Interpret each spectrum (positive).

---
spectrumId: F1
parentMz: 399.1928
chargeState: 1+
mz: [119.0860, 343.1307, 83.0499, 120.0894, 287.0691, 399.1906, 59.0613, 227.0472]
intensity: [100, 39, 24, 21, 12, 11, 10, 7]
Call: Neutral losses: C4H8 to 343.1307. Low-mass fragments fit 119.0860 C9H11+, 59.0613 C2H7N2+. Formula candidates: C22H27N2O5+ 0.21. RT = 153 s

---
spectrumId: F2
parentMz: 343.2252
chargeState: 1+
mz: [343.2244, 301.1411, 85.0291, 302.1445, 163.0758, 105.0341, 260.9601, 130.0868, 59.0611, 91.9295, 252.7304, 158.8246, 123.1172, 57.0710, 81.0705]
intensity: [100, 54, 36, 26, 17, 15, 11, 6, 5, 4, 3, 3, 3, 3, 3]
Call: Tentative composition C20H32NaO3+. Another ion of the same compound would help confirm this. RT = 151 s

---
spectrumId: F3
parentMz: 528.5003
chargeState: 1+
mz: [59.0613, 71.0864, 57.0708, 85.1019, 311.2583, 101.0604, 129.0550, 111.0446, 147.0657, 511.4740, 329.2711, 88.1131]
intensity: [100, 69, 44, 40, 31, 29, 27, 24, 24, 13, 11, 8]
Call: C32H66NO4+; most likely C32H62O4 as [M+NH4]+. No structure assigned. Class: Fatty Acyls. Estimated probability 0.90. RT = 145 s.
Chance of each structure for C32H62O4 [M+NH4]+: bis(11-methyldodecyl) hexanedioate, CC(C)CCCCCCCCCCOC(=O)CCCCC(=O)OCCCCCCCCCCC(C)C, p=16%; ditridecyl hexanedioate, CCCCCCCCCCCCCOC(=O)CCCCC(=O)OCCCCCCCCCCCCC, p=12%; other, p=72%
Peak assignments: 57.0708 C4H9+; 71.0864 C5H11+; 85.1019 C6H13+; 101.0604 C5H9O2+; 111.0446 C6H7O2+; 129.0550 C6H9O3+; 147.0657 C6H11O4+; 329.2711 C19H37O4+ loss of C13H29N; 511.4740 C32H63O4+ loss of NH3

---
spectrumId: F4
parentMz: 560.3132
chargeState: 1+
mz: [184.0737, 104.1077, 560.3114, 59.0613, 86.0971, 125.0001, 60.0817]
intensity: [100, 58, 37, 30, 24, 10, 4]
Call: Low-mass fragments fit 104.1077 C5H14NO+, 86.0971 C5H12N+, 59.0613 C2H7N2+. Often a marker: 104.1077 (choline); isomers are possible. RT = 159 s

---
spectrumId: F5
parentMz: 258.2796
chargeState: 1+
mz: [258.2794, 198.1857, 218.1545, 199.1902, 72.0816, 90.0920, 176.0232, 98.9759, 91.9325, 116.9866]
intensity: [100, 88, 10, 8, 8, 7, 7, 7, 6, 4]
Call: Low-mass fragments fit 90.0920 C4H12NO+, 72.0816 C4H10N+. RT = 149 s

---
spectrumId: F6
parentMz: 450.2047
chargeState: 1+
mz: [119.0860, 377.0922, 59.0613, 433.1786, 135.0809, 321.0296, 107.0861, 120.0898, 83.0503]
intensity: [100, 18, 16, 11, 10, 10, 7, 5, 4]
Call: Neutral losses: NH3 to 433.1786. Low-mass fragments fit 119.0860 C9H11+, 107.0861 C8H11+, 59.0613 C2H7N2+. Formula candidates: C22H32N3O5S+ 0.28; C25H28N3O5+ 0.10. RT = 153 s

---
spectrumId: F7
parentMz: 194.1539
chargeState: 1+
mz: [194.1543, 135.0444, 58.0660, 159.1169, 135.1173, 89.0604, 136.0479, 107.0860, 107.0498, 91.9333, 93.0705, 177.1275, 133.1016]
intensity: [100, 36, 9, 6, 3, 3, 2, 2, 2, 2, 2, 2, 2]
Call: C12H20NO+; most likely C12H19NO as [M+H]+. No structure assigned. RT = 146 s

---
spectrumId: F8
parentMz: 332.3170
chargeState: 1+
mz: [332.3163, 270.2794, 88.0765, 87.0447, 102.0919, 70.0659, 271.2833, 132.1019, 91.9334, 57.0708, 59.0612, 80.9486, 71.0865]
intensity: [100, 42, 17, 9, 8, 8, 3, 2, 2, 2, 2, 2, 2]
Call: C19H42NO3+; most likely C19H41NO3 as [M+H]+. No structure assigned. Class: Organonitrogen compounds. Estimated probability 0.89. RT = 155 s.
Chance of each structure for C19H41NO3 [M+H]+: CCCCCCCCCCCCCN(CCO)CCOCCO (in silico), p=20%; other, p=80%
Peak assignments: 57.0708 C4H9+; 70.0659 C4H8N+; 71.0865 C5H11+; 87.0447 C4H7O2+; 88.0765 C4H10NO+; 102.0919 C5H12NO+; 132.1019 C6H14NO2+; 270.2794 C17H36NO+ loss of C2H6O2; 332.3163 precursor

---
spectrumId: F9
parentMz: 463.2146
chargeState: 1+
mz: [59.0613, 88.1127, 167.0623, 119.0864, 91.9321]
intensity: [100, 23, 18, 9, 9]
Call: Low-mass fragments fit 119.0864 C9H11+, 88.1127 C5H14N+, 59.0613 C2H7N2+. RT = 152 s

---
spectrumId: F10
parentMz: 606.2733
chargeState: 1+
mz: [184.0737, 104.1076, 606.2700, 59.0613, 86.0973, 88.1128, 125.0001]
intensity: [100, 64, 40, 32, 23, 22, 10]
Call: Low-mass fragments fit 104.1076 C5H14NO+, 88.1128 C5H14N+, 86.0973 C5H12N+, 59.0613 C2H7N2+. Often a marker: 104.1076 (choline); isomers are possible. RT = 145 s

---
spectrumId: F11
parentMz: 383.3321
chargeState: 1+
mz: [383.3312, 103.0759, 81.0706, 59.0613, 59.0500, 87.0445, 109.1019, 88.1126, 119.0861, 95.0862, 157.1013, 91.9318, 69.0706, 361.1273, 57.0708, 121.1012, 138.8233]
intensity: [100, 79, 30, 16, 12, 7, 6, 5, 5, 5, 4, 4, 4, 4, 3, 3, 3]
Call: Tentative composition C27H43O+. This spectrum alone may not be enough to confirm it. RT = 152 s

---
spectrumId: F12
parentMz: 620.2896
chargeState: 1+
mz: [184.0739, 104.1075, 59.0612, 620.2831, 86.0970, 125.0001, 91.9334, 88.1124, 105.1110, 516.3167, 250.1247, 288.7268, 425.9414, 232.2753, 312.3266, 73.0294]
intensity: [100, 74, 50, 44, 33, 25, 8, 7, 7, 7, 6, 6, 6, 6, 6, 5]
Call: Low-mass fragments fit 104.1075 C5H14NO+, 88.1124 C5H14N+, 86.0970 C5H12N+, 59.0612 C2H7N2+. Often a marker: 104.1075 (choline); isomers are possible. RT = 152 s

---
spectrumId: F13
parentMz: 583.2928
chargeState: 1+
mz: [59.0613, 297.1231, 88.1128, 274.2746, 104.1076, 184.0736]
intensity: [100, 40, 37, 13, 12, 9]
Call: Low-mass fragments fit 104.1076 C5H14NO+, 88.1128 C5H14N+, 59.0613 C2H7N2+. RT = 146 s

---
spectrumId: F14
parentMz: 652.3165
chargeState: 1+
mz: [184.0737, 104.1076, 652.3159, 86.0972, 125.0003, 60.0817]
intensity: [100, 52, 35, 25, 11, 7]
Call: Low-mass fragments fit 104.1076 C5H14NO+, 86.0972 C5H12N+, 60.0817 C3H10N+. Often a marker: 104.1076 (choline); isomers are possible. RT = 154 s

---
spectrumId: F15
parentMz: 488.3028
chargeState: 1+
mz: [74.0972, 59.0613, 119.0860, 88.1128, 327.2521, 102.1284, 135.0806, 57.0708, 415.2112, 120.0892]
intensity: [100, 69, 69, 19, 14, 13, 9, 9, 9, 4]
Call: Low-mass fragments fit 119.0860 C9H11+, 102.1284 C6H16N+, 88.1128 C5H14N+, 74.0972 C4H12N+, 59.0613 C2H7N2+, 57.0708 C4H9+. RT = 148 s

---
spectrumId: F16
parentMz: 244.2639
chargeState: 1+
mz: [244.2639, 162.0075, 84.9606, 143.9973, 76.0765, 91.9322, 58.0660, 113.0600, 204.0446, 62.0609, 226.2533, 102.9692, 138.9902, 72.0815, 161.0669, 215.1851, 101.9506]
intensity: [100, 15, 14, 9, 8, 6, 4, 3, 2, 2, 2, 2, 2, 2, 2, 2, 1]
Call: Tentative composition C15H34NO+. RT = 151 s

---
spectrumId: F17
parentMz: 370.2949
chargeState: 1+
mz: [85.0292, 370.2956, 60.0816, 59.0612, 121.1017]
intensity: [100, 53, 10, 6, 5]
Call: C21H40NO4+; most likely C21H40NO4 as [M]+. No structure assigned. Class: Fatty Acyls. Estimated probability 0.87. RT = 153 s.
Peak assignments: 60.0816 C3H10N+; 85.0292 C4H5O2+; 121.1017 C9H13+; 370.2956 precursor

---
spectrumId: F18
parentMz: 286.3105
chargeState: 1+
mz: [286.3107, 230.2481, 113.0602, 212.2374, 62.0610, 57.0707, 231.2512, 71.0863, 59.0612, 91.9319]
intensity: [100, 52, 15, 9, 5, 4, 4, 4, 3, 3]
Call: Tentative composition C18H40NO+. Estimated probability 0.80. RT = 153 s.
Peak assignments: 57.0707 C4H9+; 62.0610 C2H8NO+; 71.0863 C5H11+; 212.2374 C14H30N+ loss of C4H10O; 230.2481 C14H32NO+ loss of C4H8; 286.3107 precursor

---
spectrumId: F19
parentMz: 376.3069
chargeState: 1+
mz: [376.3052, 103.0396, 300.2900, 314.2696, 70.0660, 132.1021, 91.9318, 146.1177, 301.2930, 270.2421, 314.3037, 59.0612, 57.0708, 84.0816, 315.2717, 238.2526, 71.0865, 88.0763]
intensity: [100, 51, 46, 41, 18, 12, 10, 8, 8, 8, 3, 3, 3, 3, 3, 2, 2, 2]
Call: C20H42NO5+; most likely C20H41NO5 as [M+H]+. No structure assigned. Estimated probability 0.85. RT = 156 s.
Peak assignments: 57.0708 C4H9+; 70.0660 C4H8N+; 71.0865 C5H11+; 84.0816 C5H10N+; 88.0763 C4H10NO+; 103.0396 C4H7O3+; 132.1021 C6H14NO2+; 146.1177 C7H16NO2+; 238.2526 C16H32N+ loss of C4H10O5; 270.2421 C16H32NO2+ loss of C4H10O3; 300.2900 C18H38NO2+ loss of C2H4O3; 314.2696 C18H36NO3+ loss of C2H6O2; 376.3052 precursor

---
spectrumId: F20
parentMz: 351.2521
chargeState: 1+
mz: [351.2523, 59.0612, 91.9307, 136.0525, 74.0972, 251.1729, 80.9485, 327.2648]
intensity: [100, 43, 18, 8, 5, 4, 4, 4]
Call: Composition C21H35O4+; not identified further. A better scan would help confirm this. RT = 158 s

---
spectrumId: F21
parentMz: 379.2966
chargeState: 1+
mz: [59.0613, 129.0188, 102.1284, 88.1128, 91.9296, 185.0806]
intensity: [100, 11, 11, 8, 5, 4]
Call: Formula candidates: C22H39N2O3+ 0.68. If right, neutral C22H38N2O3, [M+H]+. If C22H39N2O3+: fragments: 102.1284 C6H16N+, 88.1128 C5H14N+, 59.0613 C2H7N2+. RT = 152 s

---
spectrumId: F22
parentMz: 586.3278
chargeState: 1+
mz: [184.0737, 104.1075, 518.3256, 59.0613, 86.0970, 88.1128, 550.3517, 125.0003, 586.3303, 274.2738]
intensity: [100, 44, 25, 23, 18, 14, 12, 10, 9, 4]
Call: Neutral losses: HCl to 550.3517. Low-mass fragments fit 104.1075 C5H14NO+, 88.1128 C5H14N+, 86.0970 C5H12N+, 59.0613 C2H7N2+. Often a marker: 104.1075 (choline); isomers are possible. RT = 146 s

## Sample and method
Source: Homo sapiens
MS platform: Q-Exactive
Preparation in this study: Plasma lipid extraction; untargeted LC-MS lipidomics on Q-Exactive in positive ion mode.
Material: plasma
Method: positive mode LC-MS, Q-Exactive
Clinical group: early-stage lung cancer
Title: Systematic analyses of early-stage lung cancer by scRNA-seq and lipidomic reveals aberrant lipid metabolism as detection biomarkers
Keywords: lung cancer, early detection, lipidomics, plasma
